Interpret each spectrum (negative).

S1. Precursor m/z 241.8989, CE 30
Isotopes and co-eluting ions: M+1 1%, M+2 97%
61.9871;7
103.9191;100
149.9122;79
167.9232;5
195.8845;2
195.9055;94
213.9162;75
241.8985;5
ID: Reads as inorganic or metal-containing ion. (p = 0.80). Eluted at 206 s.

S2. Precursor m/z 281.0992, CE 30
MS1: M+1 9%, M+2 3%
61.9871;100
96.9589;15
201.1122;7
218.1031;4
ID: Ion formula C9H17N2O8-; adduct and structure open. This scan alone may not settle the call. (p = 0.94). Eluted at 206 s.

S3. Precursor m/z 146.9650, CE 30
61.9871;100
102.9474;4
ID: Reads as inorganic or metal-containing ion. This scan alone may not settle the call. (p = 0.78). Eluted at 207 s.

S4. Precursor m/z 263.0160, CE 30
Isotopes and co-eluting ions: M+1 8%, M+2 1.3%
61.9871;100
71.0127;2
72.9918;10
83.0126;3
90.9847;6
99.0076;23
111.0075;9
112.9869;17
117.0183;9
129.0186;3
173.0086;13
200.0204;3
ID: Ion formula probably C7H7N2O9-. (p = 0.70). Eluted at 208 s.

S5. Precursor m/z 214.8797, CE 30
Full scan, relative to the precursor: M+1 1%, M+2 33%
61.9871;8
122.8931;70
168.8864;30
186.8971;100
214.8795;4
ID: Reads as inorganic or metal-containing ion. (p = 0.80). Eluted at 209 s.

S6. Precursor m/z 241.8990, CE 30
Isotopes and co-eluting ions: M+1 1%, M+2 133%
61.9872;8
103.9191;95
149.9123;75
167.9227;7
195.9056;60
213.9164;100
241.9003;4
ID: Reads as inorganic or metal-containing ion. (p = 0.80). Eluted at 209 s.

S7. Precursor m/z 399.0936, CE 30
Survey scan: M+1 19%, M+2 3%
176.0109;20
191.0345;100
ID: Tentatively Scopolin, COc1cc2ccc(=O)oc2cc1OC1OC(CO)C(O)C(O)C1O or a related isomer (C16H18O9, [M+HCOO]-). (p = 0.56). Eluted at 209 s.
Candidates for C16H18O9 [M+HCOO]-, with the chance of each: 56% Scopolin, COc1cc2ccc(=O)oc2cc1OC1OC(CO)C(O)C(O)C1O; 14% Magnolioside, COc1cc2oc(=O)ccc2cc1OC1OC(CO)C(O)C(O)C1O; 30% none of these

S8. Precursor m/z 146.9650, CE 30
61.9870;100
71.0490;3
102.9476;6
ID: Reads as inorganic or metal-containing ion. This scan alone may not settle the call. (p = 0.78). Eluted at 211 s.

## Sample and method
Species: Arabidopsis thaliana
Instrument: Thermo Q Exactive HF hybrid Orbitrap
Material: plant tissue
Method: HILIC amide, negative mode
Title: Arabidopsis Nit1 knockout metabolomics
